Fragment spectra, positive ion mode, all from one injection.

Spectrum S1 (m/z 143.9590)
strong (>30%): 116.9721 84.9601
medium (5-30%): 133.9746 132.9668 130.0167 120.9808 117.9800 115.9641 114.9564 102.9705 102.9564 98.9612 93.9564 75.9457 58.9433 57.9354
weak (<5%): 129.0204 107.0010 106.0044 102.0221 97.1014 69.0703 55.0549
Likely inorganic or metal-containing ion. RT 22.2 min.

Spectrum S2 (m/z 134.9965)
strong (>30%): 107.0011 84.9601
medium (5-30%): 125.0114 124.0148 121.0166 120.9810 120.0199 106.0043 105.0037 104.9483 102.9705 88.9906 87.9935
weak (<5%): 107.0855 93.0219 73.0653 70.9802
Likely metal adduct ion. RT 22.2 min.

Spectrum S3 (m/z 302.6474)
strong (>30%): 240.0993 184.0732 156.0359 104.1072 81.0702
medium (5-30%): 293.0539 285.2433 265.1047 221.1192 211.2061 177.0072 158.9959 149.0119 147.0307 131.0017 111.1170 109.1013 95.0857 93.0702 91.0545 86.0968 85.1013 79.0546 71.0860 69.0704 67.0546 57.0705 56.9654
Small ions: 95.0857 C7H11+, 93.0702 C7H9+, 91.0545 C7H7+, 86.0968 C5H12N+, 85.1013 C6H13+, 81.0702 C6H9+, 79.0546 C6H7+, 71.0860 C5H11+, 69.0704 C5H9+, 67.0546 C5H7+, 57.0705 C4H9+. Possible markers: 91.0545 (benzyl or tropylium). RT 22.2 min.

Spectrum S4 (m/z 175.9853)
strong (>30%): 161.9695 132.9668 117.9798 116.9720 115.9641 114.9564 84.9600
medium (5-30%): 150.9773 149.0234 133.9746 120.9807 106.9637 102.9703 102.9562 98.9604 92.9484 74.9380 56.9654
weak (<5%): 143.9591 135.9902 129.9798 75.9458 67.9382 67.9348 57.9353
Likely inorganic or metal-containing ion. RT 22.2 min.

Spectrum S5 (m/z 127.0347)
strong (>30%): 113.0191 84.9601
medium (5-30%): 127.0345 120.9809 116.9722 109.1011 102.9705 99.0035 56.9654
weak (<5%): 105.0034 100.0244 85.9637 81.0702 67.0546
Mass differences fit C2H4 to 99.0035. RT 22.2 min.

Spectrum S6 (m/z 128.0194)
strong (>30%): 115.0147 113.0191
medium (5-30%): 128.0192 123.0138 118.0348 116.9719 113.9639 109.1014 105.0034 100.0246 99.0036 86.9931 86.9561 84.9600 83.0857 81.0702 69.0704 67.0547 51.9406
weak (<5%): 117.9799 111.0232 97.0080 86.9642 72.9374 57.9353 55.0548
Mass differences fit CO to 100.0246. RT 22.2 min.

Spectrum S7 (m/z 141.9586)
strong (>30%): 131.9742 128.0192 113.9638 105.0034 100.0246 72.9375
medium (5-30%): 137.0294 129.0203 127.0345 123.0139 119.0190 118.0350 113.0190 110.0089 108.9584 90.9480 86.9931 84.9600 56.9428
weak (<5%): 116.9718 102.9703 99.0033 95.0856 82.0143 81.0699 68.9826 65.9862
Probably not a sample metabolite as such: iron adduct ion, FeC3H4NO2+. RT 22.2 min.

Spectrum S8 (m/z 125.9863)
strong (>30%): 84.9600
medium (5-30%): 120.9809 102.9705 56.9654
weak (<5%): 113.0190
Probably not a sample metabolite as such: calcium adduct ion, CaC3H4NO2+. RT 22.2 min.

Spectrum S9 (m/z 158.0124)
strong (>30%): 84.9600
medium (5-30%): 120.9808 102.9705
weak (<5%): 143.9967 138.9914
Probably not a sample metabolite as such: calcium adduct ion, CaC4H8NO3+. RT 22.2 min.

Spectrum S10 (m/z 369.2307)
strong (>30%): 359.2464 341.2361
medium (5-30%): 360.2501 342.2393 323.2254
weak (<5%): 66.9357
Mass differences fit CO to 341.2361, CH2O2 to 323.2254. RT 22.3 min.

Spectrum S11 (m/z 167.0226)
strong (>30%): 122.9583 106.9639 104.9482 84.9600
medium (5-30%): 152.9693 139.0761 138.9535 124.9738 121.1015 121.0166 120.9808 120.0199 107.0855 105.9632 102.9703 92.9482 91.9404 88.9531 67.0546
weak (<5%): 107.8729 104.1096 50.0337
Likely inorganic or metal-containing ion. RT 22.3 min.

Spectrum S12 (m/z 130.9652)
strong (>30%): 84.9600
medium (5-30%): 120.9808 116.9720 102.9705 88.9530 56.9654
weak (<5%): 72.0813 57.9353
Likely inorganic or metal-containing ion. RT 22.3 min.

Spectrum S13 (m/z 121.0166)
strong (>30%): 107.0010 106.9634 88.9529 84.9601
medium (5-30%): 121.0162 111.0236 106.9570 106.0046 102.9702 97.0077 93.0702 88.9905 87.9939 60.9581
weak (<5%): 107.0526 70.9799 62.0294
Mass differences fit CH4O to 88.9905. RT 22.3 min.

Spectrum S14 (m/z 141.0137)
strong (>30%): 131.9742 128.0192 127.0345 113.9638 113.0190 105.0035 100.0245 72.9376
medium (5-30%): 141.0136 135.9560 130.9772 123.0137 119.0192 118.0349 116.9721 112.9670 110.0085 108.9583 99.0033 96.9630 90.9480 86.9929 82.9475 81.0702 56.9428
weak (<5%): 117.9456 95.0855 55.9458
Likely inorganic or metal-containing ion. This scan alone may not settle the call. RT 22.3 min.

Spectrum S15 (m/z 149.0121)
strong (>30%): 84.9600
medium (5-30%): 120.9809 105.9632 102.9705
Probably not a sample metabolite as such: calcium adduct ion, CaC3H9O4+. RT 22.3 min.

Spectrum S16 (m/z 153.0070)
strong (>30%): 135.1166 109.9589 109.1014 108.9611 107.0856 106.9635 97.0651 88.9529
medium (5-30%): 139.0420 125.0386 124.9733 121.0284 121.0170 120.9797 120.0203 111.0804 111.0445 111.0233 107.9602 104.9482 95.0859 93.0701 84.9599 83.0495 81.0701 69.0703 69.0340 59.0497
No annotation. RT 22.3 min.

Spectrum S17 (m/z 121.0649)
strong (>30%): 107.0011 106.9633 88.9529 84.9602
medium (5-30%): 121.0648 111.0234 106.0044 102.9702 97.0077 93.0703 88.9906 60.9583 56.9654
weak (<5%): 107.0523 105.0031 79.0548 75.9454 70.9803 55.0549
Best ion formula, uncertain: C8H9O+. This spectrum alone may not be enough to confirm it. Much of the strong signal is not assigned to this ion. RT 22.3 min.

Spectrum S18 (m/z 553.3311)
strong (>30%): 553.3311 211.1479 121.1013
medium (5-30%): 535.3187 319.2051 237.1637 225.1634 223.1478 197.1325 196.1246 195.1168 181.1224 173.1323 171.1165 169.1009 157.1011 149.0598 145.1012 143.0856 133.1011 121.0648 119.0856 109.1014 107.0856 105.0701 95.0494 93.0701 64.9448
Formula candidates: C37H45O4+, score 0.81. If C37H45O4+: main product ions: 319.2051 C23H27O+, 237.1637 C18H21+, 225.1634 C17H21+, 223.1478 C17H19+, 211.1479 C16H19+, 197.1325 C15H17+, 195.1168 C15H15+, 181.1224 C11H17O2+, 173.1323 C13H17+, 171.1165 C13H15+, 169.1009 C13H13+, 157.1011 C12H13+, 149.0598 C9H9O2+, 145.1012 C11H13+, 143.0856 C11H11+, 133.1011 C10H13+, 121.1013 C9H13+, 121.0648 C8H9O+, 119.0856 C9H11+, 109.1014 C8H13+, 107.0856 C8H11+, 105.0701 C8H9+, 95.0494 C6H7O+, 93.0701 C7H9+. RT 22.3 min.

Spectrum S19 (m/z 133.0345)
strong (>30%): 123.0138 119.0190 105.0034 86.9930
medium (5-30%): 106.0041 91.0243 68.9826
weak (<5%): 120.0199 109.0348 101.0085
Probably not a sample metabolite as such: magnesium adduct ion, MgC3H9O4+. RT 22.3 min.

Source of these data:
Source: Pavona decussata
MS platform: ThermoTM Q-ExactiveTM mass spectrometer
Study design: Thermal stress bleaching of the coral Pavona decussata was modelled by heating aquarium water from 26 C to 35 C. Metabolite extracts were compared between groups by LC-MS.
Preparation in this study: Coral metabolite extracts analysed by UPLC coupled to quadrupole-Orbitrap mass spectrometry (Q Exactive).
Run details: material: coral
Title: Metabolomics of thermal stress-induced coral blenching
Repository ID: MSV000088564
